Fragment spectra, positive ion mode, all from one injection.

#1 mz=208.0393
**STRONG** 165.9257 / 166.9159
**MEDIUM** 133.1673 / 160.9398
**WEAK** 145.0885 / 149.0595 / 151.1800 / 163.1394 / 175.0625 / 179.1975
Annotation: Reads as inorganic or metal-containing ion. Estimated probability 0.80. Retention time: 18.4 min.

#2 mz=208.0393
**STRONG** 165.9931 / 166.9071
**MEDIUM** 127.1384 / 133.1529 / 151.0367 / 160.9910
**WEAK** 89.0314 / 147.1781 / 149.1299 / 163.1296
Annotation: Reads as inorganic or metal-containing ion. A better scan would help confirm this. Estimated probability 0.78. Retention time: 18.3 min.

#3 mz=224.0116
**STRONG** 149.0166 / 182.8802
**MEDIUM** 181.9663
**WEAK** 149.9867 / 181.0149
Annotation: Reads as inorganic or metal-containing ion. A better scan would help confirm this. Estimated probability 0.78. Retention time: 18.3 min.

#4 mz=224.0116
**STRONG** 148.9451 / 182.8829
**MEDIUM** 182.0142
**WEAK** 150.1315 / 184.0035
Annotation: Reads as inorganic or metal-containing ion. A better scan would help confirm this. Estimated probability 0.78. Retention time: 18.4 min.

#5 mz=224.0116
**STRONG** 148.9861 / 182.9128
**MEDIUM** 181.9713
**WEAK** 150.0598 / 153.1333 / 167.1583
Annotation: Reads as inorganic or metal-containing ion. A better scan would help confirm this. Estimated probability 0.78. Retention time: 18.4 min.

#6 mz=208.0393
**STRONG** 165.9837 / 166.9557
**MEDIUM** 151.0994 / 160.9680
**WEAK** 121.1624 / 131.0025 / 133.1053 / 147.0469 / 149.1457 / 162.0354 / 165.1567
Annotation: Reads as inorganic or metal-containing ion. A better scan would help confirm this. Estimated probability 0.78. Retention time: 18.4 min.

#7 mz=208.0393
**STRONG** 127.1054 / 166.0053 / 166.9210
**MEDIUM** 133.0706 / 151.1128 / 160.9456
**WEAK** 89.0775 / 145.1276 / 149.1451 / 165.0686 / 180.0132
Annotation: Reads as inorganic or metal-containing ion. A better scan would help confirm this. Estimated probability 0.78. Retention time: 18.4 min.

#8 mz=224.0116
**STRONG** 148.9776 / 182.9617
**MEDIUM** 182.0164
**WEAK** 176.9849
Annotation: Reads as inorganic or metal-containing ion. A better scan would help confirm this. Estimated probability 0.78. Retention time: 18.4 min.

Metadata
Organism: Thalassiosira pseudonana
Instrument: Thermo Scientific LTQ FT Ultra
Extract: 90:10 water:acetonitrile
Method: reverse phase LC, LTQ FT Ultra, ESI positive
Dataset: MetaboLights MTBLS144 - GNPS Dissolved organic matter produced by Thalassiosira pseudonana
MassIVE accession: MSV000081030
